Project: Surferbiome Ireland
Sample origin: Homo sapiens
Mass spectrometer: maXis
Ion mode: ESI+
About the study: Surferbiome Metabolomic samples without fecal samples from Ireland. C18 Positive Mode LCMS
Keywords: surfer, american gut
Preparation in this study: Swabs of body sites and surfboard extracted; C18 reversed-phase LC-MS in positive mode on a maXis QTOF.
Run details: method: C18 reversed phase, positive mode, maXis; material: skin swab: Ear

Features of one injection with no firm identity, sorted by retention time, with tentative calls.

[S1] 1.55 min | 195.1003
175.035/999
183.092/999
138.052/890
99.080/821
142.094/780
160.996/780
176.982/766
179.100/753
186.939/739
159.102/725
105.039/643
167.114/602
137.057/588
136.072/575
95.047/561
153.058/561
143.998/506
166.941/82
Best ion formula, uncertain: C9H16NaO3+. This ion alone may not settle the call.

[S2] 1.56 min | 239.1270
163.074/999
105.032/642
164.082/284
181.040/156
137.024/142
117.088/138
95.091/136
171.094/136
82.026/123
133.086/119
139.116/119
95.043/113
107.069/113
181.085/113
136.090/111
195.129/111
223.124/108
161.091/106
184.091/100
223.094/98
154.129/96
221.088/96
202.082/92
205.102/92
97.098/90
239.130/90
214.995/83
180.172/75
The ion is C13H19O4+. This scan alone may not settle the call.

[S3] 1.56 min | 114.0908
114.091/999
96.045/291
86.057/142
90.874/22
Best ion formula, uncertain: C6H12NO+. This scan alone may not settle the call.
